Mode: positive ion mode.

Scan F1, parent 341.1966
Abundant [above 20% of base peak] at m/z 153.092 [C9H13O2+]	171.102 [C9H15O3+].
Less abundant [5-20%] at m/z 154.095	135.082 [C9H11O+]	107.087 [C8H11+]	79.054 [C6H7+]	81.071 [C6H9+].
Result: Ion formula probably C18H29O6+. RT 117 s.

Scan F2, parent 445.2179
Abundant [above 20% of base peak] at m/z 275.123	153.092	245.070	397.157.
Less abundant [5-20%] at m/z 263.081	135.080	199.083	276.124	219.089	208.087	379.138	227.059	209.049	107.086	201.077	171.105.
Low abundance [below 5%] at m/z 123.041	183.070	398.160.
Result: Low-mass fragments fit 107.086 C8H11+. No formula scored well. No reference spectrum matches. RT 118 s.

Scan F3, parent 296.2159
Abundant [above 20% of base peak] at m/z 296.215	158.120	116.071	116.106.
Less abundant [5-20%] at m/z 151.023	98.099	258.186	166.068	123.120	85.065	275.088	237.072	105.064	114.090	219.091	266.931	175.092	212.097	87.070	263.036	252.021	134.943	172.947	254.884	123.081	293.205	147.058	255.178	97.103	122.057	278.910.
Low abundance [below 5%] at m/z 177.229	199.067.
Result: Low-mass fragments fit 85.065 C5H9O+. No formula scored well. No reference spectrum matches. RT 125 s.

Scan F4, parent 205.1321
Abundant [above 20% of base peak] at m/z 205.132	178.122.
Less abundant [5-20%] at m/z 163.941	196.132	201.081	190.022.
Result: Ion formula probably C10H18N2NaO+. A better scan would help confirm this. RT 104 s.

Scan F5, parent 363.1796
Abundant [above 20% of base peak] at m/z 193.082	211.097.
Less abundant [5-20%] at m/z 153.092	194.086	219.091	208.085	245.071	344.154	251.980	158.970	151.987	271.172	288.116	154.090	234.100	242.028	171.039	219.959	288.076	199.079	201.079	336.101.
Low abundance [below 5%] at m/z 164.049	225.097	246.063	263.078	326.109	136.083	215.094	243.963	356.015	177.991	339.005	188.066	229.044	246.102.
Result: Ion formula probably C18H28NaO6+. A better scan would help confirm this. RT 111 s.

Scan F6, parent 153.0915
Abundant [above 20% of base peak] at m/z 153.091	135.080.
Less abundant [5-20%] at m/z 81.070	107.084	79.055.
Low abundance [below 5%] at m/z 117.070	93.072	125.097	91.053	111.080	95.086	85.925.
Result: Ion formula C9H13O2+; adduct and structure open. A better scan would help confirm this. RT 115 s.

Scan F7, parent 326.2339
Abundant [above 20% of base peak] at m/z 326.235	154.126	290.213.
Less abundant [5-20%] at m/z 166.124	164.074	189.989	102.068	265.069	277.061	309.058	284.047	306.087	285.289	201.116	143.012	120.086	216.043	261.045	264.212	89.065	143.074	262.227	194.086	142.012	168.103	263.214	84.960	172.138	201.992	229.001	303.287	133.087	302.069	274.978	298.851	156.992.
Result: Ion formula probably C18H32NO4+. RT 130 s.

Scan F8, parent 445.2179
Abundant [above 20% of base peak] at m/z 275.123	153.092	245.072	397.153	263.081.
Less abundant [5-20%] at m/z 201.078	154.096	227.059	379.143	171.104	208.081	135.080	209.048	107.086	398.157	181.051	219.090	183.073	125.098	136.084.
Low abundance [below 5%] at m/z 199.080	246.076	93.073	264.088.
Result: Low-mass fragments fit 107.086 C8H11+. No formula scored well. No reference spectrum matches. RT 117 s.

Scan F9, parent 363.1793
Abundant [above 20% of base peak] at m/z 193.084 [C9H14NaO3+]	211.095 [C9H16NaO4+].
Less abundant [5-20%] at m/z 153.091 [C9H13O2+]	219.092	245.064	155.108 [C9H15O2+]	194.092	234.109	212.015.
Low abundance [below 5%] at m/z 359.074.
Result: Ion formula probably C18H28NaO6+. RT 113 s.

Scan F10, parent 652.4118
Abundant [above 20% of base peak] at m/z 133.089	635.382	652.416 [C28H62NO15+ (precursor)]	89.060 [C4H9O2+]	177.108	636.385	103.040 [C4H7O3+].
Less abundant [5-20%] at m/z 221.139 [C10H21O5+]	131.071 [C6H11O3+]	167.079	591.368	347.983	515.663	463.035	154.127	172.134 [C9H18NO2+]	454.532	557.290	436.519	192.055	265.166 [C12H25O6+]	375.172	585.661	309.195	421.868	615.262	178.111	353.192 [C26H25O+]	398.253	481.081	501.247	465.268	565.145	267.182 [C12H27O6+]	430.032	649.145.
Result: Ion formula probably C28H62NO15+. RT 129 s.

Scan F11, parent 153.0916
Abundant [above 20% of base peak] at m/z 153.091 [C9H13O2+ (precursor)]	135.082 [C9H11O+ (loss of H2O)]	107.087 [C8H11+ (loss of CH2O2)].
Less abundant [5-20%] at m/z 81.070 [C6H9+ (loss of C3H4O2)]	79.055 [C6H7+ (loss of C3H6O2)]	93.072.
Low abundance [below 5%] at m/z 91.055 [C7H7+ (loss of C2H6O2)]	136.088	125.098 [C8H13O+ (loss of CO)]	113.966	117.071 [C9H9+ (loss of 2 H2O)]	82.075	134.072	115.054	149.989	136.070.
Result: Ion C9H13O2+, likely [M+H]+ of C9H12O2; structure open. A better scan would help confirm this. RT 113 s.

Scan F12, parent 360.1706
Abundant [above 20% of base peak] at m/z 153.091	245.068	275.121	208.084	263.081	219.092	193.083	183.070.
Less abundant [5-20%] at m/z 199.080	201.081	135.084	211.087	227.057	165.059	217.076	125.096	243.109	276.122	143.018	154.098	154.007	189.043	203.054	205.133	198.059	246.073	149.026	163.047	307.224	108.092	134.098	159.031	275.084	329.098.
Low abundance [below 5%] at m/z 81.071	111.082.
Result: Low-mass fragments fit 154.098 C7H12N3O+, 134.098 C9H12N+. No formula scored well. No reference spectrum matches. RT 116 s.

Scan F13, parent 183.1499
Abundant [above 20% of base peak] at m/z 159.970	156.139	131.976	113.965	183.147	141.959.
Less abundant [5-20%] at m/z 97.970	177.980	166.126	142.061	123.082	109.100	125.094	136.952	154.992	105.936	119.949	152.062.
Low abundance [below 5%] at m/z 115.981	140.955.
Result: Ion C10H19N2O+, likely [M+H]+ of C10H18N2O; structure open. Much of the strong signal is not assigned to this ion. RT 105 s.

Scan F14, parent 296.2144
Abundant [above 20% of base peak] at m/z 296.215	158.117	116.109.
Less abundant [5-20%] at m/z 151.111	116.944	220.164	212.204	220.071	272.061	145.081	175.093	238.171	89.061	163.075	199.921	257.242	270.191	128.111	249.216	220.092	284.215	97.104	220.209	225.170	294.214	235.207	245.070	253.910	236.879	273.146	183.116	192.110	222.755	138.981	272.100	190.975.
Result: Low-mass fragments fit 89.061 C4H9O2+. Possible markers: 89.061 (polyethylene glycol unit). No formula scored well. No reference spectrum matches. RT 125 s.

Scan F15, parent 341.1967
Abundant [above 20% of base peak] at m/z 153.091 [C9H13O2+].
Less abundant [5-20%] at m/z 171.101	135.080 [C9H11O+]	154.095	107.085.
Result: Ion formula probably C18H29O6+. RT 116 s.

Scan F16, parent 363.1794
Abundant [above 20% of base peak] at m/z 193.085 [C9H14NaO3+]	211.093.
Less abundant [5-20%] at m/z 153.091 [C9H13O2+]	194.089	275.119	276.123	135.081 [C9H11O+]	212.092.
Low abundance [below 5%] at m/z 361.178.
Result: Ion formula probably C18H28NaO6+. A better scan would help confirm this. RT 112 s.

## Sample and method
Species: Homo sapiens
Mass spectrometer: maXis
Study design: Human fecal swab extracts from a citizen-science cohort were profiled by untargeted LC-MS/MS to explore the stool metabolome. Samples were chosen to contrast antibiotic use history and the number of different plants eaten per week. Swab and solvent blanks were run alongside the samples.
Sample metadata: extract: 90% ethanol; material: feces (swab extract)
Project: AMG 500 09202016
